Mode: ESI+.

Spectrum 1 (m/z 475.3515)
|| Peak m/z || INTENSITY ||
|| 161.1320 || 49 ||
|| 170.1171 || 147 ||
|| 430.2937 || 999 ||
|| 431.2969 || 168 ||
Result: Ion formula probably C28H47N2O4+. Retention 7.3 min.
Peaks: 430.2937 C26H40NO4+ loss of C2H7N; 170.1171 C9H16NO2+; 161.1320 C12H17+

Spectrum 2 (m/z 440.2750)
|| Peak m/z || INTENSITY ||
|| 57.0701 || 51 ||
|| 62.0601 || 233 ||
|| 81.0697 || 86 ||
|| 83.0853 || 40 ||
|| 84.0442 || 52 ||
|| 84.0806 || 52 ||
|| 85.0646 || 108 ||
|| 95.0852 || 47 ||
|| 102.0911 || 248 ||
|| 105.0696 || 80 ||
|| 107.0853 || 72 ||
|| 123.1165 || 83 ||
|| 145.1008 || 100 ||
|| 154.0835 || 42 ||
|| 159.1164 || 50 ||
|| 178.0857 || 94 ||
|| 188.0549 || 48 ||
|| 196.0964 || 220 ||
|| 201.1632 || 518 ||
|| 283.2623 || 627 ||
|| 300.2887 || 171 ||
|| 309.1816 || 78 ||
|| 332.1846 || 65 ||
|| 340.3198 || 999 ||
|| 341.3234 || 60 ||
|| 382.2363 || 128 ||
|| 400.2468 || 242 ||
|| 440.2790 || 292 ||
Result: Ion formula probably C25H39NNaO4+. This ion alone may not settle the call. Retention 7.3 min.
Peaks: 440.2790 precursor; 332.1846 C19H26NO4+ loss of C6H13Na; 309.1816 C19H26NaO2+ loss of C6H13NO2; 283.2623 C18H35O2+ loss of C7H4NNaO2; 201.1632 C15H21+; 196.0964 C10H14NO3+; 178.0857 C10H12NO2+; 159.1164 C12H15+; 154.0835 C6H13NNaO2+; 145.1008 C11H13+; 123.1165 C9H15+; 107.0853 C8H11+; 105.0696 C8H9+; 102.0911 C5H12NO+; 95.0852 C7H11+; 85.0646 C5H9O+; 84.0806 C5H10N+; 84.0442 C4H6NO+; 83.0853 C6H11+; 81.0697 C6H9+; 62.0601 C2H8NO+; 57.0701 C4H9+

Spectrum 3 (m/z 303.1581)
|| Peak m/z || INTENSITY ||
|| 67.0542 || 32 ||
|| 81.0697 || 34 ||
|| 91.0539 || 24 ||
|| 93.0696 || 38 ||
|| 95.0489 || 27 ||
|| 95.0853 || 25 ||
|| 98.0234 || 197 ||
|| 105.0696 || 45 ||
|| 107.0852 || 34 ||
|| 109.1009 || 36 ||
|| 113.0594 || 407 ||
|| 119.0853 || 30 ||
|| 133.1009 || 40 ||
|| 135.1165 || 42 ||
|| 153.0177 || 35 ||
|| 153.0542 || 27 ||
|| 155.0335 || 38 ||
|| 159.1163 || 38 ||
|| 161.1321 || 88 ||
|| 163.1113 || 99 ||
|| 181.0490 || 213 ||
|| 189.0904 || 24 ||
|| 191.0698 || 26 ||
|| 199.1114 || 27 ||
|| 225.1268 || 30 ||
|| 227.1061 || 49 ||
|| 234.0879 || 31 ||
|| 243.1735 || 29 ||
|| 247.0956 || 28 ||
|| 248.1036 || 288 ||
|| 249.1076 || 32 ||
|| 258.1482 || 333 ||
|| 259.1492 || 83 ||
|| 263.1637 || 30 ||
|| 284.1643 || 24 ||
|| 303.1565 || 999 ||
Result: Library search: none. Formula: undetermined. By mass alone: 163.1113 C11H15O+, 161.1321 C12H17+, 159.1163 C12H15+, 155.0335 C7H7O4+, 153.0542 C8H9O3+, 135.1165 C10H15+, 133.1009 C10H13+, 119.0853 C9H11+, 113.0594 C6H9O2+, 109.1009 C8H13+, 107.0852 C8H11+, 105.0696 C8H9+, 98.0234 C4H4NO2+, 95.0853 C7H11+, 95.0489 C6H7O+, 93.0696 C7H9+, 91.0539 C7H7+, 81.0697 C6H9+, 67.0542 C5H7+. Retention 7.3 min.

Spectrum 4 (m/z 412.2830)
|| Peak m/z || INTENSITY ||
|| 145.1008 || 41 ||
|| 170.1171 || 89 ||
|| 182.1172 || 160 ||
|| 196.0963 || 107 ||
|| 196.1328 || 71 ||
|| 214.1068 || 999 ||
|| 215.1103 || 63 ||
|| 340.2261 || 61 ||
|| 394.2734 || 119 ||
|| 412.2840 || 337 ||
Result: Ion formula C26H38NO3+; adduct and structure open. Much of the strong signal is not assigned to this ion. Retention 7.3 min.

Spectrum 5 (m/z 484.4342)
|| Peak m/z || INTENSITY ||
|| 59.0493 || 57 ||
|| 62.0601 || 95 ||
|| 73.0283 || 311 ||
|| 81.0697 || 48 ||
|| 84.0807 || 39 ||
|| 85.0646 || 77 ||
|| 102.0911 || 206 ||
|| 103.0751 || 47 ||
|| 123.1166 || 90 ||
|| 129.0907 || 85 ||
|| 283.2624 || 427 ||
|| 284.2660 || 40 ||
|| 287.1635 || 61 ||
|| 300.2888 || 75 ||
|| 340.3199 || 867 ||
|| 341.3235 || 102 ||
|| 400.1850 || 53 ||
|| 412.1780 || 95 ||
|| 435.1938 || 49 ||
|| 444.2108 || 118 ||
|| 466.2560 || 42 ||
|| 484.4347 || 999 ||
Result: Ion formula probably C29H58NO4+. Retention 7.3 min.
Peaks: 484.4347 precursor; 340.3199 C21H42NO2+ loss of C8H16O2; 300.2888 C18H38NO2+ loss of C11H20O2; 283.2624 C18H35O2+; 129.0907 C7H13O2+; 123.1166 C9H15+; 103.0751 C5H11O2+; 102.0911 C5H12NO+; 85.0646 C5H9O+; 84.0807 C5H10N+; 81.0697 C6H9+; 73.0283 C3H5O2+; 62.0601 C2H8NO+; 59.0493 C3H7O+

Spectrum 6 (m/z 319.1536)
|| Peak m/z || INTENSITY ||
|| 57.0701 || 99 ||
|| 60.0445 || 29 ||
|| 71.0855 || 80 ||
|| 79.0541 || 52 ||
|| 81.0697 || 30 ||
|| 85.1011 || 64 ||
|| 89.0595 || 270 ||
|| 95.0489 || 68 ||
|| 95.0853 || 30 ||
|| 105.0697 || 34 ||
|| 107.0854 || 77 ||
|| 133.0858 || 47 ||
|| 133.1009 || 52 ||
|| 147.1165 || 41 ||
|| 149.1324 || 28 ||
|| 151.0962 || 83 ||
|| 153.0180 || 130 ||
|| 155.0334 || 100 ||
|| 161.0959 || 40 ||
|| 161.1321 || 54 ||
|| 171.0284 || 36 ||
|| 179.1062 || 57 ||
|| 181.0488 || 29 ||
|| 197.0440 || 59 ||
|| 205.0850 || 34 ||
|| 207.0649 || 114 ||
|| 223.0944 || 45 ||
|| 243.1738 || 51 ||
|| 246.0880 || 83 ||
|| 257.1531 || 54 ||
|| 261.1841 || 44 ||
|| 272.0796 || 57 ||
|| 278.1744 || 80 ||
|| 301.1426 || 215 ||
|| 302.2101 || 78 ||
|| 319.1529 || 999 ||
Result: Ion formula C18H23O5+; adduct and structure open. This scan alone may not settle the call. Retention 7.3 min.
Peaks: 319.1529 precursor; 301.1426 C18H21O4+ loss of H2O; 257.1531 C17H21O2+ loss of CH2O3; 246.0880 C14H14O4+•; 207.0649 C11H11O4+ loss of C7H12O; 205.0850 C12H13O3+ loss of C6H10O2; 197.0440 C9H9O5+ loss of C9H14; 181.0488 C9H9O4+ loss of C9H14O; 179.1062 C11H15O2+ loss of C7H8O3; 171.0284 C7H7O5+ loss of C11H16; 161.1321 C12H17+ loss of C6H6O5; 161.0959 C11H13O+ loss of C7H10O4; 155.0334 C7H7O4+ loss of C11H16O; 153.0180 C7H5O4+ loss of C11H18O; 151.0962 C6H15O4+ loss of C12H8O; 149.1324 C11H17+ loss of C7H6O5; 147.1165 C11H15+ loss of C7H8O5; 133.1009 C10H13+ loss of C8H10O5; 107.0854 C8H11+; 105.0697 C8H9+; 95.0853 C7H11+; 95.0489 C6H7O+; 85.1011 C6H13+; 81.0697 C6H9+; 79.0541 C6H7+; 71.0855 C5H11+; 57.0701 C4H9+

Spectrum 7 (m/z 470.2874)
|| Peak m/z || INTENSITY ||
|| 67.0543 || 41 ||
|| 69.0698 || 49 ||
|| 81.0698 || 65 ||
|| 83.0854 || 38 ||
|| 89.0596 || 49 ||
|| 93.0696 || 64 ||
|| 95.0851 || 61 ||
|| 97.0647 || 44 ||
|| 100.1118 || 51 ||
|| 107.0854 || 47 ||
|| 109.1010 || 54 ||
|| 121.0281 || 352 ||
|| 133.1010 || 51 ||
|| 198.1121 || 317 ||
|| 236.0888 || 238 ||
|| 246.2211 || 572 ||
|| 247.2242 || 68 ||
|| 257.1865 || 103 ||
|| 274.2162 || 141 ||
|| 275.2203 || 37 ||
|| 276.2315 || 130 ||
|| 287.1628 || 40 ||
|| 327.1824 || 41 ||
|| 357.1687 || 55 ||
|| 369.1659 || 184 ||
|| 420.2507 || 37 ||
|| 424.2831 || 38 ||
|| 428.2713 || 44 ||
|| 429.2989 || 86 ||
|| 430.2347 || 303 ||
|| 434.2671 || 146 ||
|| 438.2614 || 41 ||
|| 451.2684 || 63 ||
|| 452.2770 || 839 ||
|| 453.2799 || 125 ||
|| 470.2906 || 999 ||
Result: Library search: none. Tentative formulas, best first: C21H45NO8P+ (score 0.49, explains 75%); C26H41NNaO5+ (score 0.09, explains 79%). Precursor loses H2O to 452.2770, 2 H2O to 434.2671. By mass alone: 133.1010 C10H13+, 109.1010 C8H13+, 107.0854 C8H11+, 100.1118 C6H14N+, 97.0647 C6H9O+, 95.0851 C7H11+, 93.0696 C7H9+, 89.0596 C4H9O2+, 81.0698 C6H9+, 69.0698 C5H9+. Retention 7.4 min.

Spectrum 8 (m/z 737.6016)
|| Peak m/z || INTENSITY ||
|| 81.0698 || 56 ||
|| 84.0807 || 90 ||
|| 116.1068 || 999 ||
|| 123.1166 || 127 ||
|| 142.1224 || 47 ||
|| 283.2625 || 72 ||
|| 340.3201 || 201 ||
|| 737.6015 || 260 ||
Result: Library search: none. Tentative formulas, best first: C43H81N2O7+ (score 0.79, explains 92%). If C43H81N2O7+: fragment formulas: 340.3201 C21H42NO2+, 283.2625 C18H35O2+, 142.1224 C8H16NO+, 123.1166 C9H15+, 116.1068 C6H14NO+, 84.0807 C5H10N+, 81.0698 C6H9+. Retention 7.4 min.

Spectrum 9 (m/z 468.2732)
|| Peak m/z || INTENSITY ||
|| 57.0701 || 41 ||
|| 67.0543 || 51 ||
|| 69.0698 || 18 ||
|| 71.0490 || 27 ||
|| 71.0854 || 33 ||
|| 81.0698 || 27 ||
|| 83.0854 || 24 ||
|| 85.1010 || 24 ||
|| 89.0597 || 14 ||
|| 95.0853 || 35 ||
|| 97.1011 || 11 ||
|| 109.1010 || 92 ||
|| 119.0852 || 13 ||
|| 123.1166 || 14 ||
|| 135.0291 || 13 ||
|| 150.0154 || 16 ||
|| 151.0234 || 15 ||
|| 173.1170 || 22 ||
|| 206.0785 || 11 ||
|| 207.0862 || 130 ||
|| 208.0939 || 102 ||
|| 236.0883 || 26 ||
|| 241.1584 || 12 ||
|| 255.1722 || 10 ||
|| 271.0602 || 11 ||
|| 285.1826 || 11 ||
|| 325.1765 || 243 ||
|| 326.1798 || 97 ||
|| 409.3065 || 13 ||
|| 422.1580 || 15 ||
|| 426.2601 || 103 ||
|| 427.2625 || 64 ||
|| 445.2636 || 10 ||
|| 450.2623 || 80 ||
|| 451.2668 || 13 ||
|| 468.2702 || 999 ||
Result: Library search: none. Formula: undetermined. Precursor loses H2O to 450.2623. By mass alone: 173.1170 C9H17O3+, 123.1166 C9H15+, 119.0852 C9H11+, 109.1010 C8H13+, 95.0853 C7H11+, 89.0597 C4H9O2+, 85.1010 C6H13+, 83.0854 C6H11+, 81.0698 C6H9+, 71.0854 C5H11+, 71.0490 C4H7O+, 69.0698 C5H9+, 67.0543 C5H7+, 57.0701 C4H9+. Retention 7.4 min.

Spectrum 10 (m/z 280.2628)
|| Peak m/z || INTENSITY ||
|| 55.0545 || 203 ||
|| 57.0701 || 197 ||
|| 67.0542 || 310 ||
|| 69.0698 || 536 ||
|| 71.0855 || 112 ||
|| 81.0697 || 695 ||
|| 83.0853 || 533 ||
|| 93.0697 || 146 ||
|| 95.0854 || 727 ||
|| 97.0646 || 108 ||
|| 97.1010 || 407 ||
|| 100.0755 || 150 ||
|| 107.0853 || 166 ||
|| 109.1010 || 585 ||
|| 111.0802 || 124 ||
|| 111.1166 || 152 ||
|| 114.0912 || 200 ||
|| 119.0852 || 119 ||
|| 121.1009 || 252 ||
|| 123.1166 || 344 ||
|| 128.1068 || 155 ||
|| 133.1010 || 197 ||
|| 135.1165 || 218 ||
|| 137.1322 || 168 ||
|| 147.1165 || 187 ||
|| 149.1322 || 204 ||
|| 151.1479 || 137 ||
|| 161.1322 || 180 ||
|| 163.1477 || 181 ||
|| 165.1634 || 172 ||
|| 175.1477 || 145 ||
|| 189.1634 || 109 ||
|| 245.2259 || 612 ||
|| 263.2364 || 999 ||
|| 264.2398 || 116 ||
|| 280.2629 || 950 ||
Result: Tentatively the lipid FA 18:2 amide (C18H33NO, [M+H]+). Retention 7.5 min.
Peaks: 280.2629 precursor; 263.2364 C18H31O+ loss of NH3; 245.2259 C18H29+ loss of H2O + NH3; 165.1634 C12H21+ loss of C6H13NO; 163.1477 C12H19+ loss of C6H15NO; 151.1479 C11H19+ loss of C7H15NO; 149.1322 C11H17+ loss of C7H17NO; 147.1165 C11H15+ loss of C7H19NO; 137.1322 C10H17+ loss of C8H17NO; 135.1165 C10H15+ loss of C8H19NO; 133.1010 C10H13+ loss of C8H21NO; 128.1068 C7H14NO+ loss of C11H20; 123.1166 C9H15+ loss of C9H19NO; 121.1009 C9H13+ loss of C9H21NO; 119.0852 C9H11+ loss of C9H23NO; 114.0912 C6H12NO+ loss of C12H22; 111.1166 C8H15+ loss of C10H19NO; 111.0802 C7H11O+ loss of C11H23N; 109.1010 C8H13+ loss of C10H21NO; 107.0853 C8H11+ loss of C10H23NO; 100.0755 C5H10NO+ loss of C13H24; 97.1010 C7H13+ loss of C11H21NO; 97.0646 C6H9O+ loss of C12H25N; 95.0854 C7H11+ loss of C11H23NO; 93.0697 C7H9+ loss of C11H25NO; 83.0853 C6H11+ loss of C12H23NO; 81.0697 C6H9+ loss of C12H25NO; 71.0855 C5H11+; 69.0698 C5H9+; 67.0542 C5H7+; 57.0701 C4H9+; 55.0545 C4H7+

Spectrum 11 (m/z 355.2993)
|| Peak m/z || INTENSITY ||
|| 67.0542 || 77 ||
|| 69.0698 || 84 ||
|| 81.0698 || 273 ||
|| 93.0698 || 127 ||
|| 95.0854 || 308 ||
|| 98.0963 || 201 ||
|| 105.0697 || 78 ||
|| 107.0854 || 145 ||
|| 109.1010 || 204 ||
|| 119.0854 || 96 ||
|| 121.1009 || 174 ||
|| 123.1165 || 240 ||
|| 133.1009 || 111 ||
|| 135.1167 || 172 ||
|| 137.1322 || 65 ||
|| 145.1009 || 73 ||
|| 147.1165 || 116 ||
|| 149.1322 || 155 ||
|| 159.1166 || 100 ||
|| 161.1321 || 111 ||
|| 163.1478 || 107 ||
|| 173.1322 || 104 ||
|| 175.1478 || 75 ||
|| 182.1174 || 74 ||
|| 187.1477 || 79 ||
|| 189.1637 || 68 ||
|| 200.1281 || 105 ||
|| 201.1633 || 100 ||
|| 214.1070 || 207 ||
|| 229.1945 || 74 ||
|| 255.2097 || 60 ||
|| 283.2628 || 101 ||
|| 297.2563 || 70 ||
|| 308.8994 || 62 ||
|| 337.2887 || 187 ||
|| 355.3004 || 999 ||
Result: Ion formula probably C25H39O+. This scan alone may not settle the call. Retention 7.5 min.
Peaks: 355.3004 precursor; 337.2887 C25H37+ loss of H2O; 297.2563 C22H33+ loss of C3H6O; 255.2097 C19H27+ loss of C6H12O; 229.1945 C17H25+ loss of C8H14O; 201.1633 C15H21+ loss of C10H18O; 189.1637 C14H21+ loss of C11H18O; 187.1477 C14H19+ loss of C11H20O; 175.1478 C13H19+ loss of C12H20O; 173.1322 C13H17+ loss of C12H22O; 163.1478 C12H19+ loss of C13H20O; 161.1321 C12H17+ loss of C13H22O; 159.1166 C12H15+ loss of C13H24O; 149.1322 C11H17+; 147.1165 C11H15+; 145.1009 C11H13+; 137.1322 C10H17+; 135.1167 C10H15+; 133.1009 C10H13+; 123.1165 C9H15+; 121.1009 C9H13+; 119.0854 C9H11+; 109.1010 C8H13+; 107.0854 C8H11+; 105.0697 C8H9+; 95.0854 C7H11+; 93.0698 C7H9+; 81.0698 C6H9+; 69.0698 C5H9+; 67.0542 C5H7+

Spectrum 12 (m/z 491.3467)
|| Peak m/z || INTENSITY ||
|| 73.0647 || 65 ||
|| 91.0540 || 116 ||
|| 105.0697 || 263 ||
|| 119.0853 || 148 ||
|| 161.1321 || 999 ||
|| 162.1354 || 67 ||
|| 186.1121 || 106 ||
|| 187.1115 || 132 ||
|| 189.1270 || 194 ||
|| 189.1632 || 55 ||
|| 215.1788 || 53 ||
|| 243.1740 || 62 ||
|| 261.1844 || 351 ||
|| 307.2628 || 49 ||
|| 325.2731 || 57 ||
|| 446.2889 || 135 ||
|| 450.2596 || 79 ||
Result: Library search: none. Tentative formulas, best first: C28H47N2O5+ (score 0.68, explains 96%). If C28H47N2O5+: fragment formulas: 446.2889 C26H40NO5+, 325.2731 C20H37O3+, 307.2628 C20H35O2+, 261.1844 C17H25O2+, 243.1740 C17H23O+, 215.1788 C16H23+, 189.1632 C14H21+, 189.1270 C13H17O+, 187.1115 C13H15O+, 186.1121 C9H16NO3+, 161.1321 C12H17+, 119.0853 C9H11+, 105.0697 C8H9+, 91.0540 C7H7+, 73.0647 C4H9O+. Precursor loses C2H7N to 446.2889. Retention 7.5 min.

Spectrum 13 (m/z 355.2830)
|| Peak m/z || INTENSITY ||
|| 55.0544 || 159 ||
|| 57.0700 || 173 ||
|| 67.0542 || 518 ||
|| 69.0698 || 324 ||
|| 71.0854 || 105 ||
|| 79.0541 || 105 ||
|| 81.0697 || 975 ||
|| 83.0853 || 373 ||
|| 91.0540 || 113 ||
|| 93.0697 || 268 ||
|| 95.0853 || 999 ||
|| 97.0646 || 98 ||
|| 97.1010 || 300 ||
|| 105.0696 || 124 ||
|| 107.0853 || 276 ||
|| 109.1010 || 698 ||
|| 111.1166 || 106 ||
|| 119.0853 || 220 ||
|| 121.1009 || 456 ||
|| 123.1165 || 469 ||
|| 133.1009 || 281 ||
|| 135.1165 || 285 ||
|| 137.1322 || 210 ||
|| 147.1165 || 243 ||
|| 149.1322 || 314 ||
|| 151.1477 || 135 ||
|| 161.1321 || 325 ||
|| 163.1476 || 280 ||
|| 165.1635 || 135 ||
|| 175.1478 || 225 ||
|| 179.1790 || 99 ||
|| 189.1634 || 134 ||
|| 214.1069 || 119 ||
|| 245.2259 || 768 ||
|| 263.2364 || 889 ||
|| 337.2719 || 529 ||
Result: Likely formula C21H38O4 ([M+H]+, ion C21H39O4+). Retention 7.5 min.
Peaks: 337.2719 C21H37O3+ loss of H2O; 263.2364 C18H31O+ loss of C3H8O3; 245.2259 C18H29+ loss of C3H10O4; 189.1634 C14H21+ loss of C7H18O4; 179.1790 C13H23+ loss of C8H16O4; 175.1478 C13H19+ loss of C8H20O4; 165.1635 C12H21+ loss of C9H18O4; 163.1476 C12H19+ loss of C9H20O4; 161.1321 C12H17+ loss of C9H22O4; 151.1477 C11H19+; 149.1322 C11H17+; 147.1165 C11H15+; 137.1322 C10H17+; 135.1165 C10H15+; 133.1009 C10H13+; 123.1165 C9H15+; 121.1009 C9H13+; 119.0853 C9H11+; 111.1166 C8H15+; 109.1010 C8H13+; 107.0853 C8H11+; 105.0696 C8H9+; 97.1010 C7H13+; 97.0646 C6H9O+; 95.0853 C7H11+; 93.0697 C7H9+; 91.0540 C7H7+; 83.0853 C6H11+; 81.0697 C6H9+; 79.0541 C6H7+; 71.0854 C5H11+; 69.0698 C5H9+; 67.0542 C5H7+; 57.0700 C4H9+; 55.0544 C4H7+

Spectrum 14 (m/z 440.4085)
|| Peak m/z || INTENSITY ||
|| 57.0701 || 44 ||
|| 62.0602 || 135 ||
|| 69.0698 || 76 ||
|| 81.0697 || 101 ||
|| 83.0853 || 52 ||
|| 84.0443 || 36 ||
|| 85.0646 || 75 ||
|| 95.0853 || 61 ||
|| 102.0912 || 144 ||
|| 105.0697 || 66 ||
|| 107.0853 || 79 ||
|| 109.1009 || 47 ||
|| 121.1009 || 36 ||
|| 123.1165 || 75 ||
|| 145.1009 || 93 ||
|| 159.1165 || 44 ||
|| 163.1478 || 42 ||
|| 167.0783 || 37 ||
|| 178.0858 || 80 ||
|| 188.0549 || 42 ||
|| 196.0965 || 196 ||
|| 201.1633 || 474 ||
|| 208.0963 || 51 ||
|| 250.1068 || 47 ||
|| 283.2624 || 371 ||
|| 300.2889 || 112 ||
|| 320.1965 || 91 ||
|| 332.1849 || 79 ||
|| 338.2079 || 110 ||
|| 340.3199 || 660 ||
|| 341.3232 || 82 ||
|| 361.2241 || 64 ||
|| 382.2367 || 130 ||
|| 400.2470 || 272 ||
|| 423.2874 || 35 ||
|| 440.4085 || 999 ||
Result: Ion formula probably C27H54NO3+. Retention 7.5 min.
Candidates for C27H53NO3 [M+H]+, with the chance of each: CCCCCCCCCCCCCCCC(=O)OCCN1C(C)(C)CC(O)CC1(C)C (in silico): 14%; other: 86%
Peaks: 440.4085 precursor; 340.3199 C21H42NO2+ loss of C6H12O; 300.2889 C18H38NO2+ loss of C9H16O; 283.2624 C18H35O2+ loss of C9H19NO; 201.1633 C15H21+; 163.1478 C12H19+; 159.1165 C12H15+; 145.1009 C11H13+; 123.1165 C9H15+; 121.1009 C9H13+; 109.1009 C8H13+; 107.0853 C8H11+; 105.0697 C8H9+; 102.0912 C5H12NO+; 95.0853 C7H11+; 85.0646 C5H9O+; 84.0443 C4H6NO+; 83.0853 C6H11+; 81.0697 C6H9+; 69.0698 C5H9+; 62.0602 C2H8NO+; 57.0701 C4H9+

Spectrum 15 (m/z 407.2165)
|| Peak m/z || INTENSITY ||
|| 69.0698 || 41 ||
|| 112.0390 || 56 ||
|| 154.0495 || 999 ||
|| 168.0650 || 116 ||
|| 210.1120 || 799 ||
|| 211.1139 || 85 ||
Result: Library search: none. Tentative formulas, best first: C21H31N2O6+ (score 0.28, explains 81%). By mass alone: 168.0650 C8H10NO3+, 154.0495 C7H8NO3+, 112.0390 C5H6NO2+. Retention 7.5 min.

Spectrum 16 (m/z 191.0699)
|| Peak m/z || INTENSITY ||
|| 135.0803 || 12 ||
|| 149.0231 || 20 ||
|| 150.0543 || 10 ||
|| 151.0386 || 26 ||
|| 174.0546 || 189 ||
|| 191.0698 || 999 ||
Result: Probably not a sample metabolite as such: calcium adduct ion, CaC5H15N2O3+. Retention 7.5 min.

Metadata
Organism: Alternaria
Acquired on: Q Exactive
Time: 3 weeks
Method: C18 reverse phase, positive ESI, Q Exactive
Extract: ethyl acetate
Material: fungal culture extract
Study: Chemical and Genetic Fungal Diversity
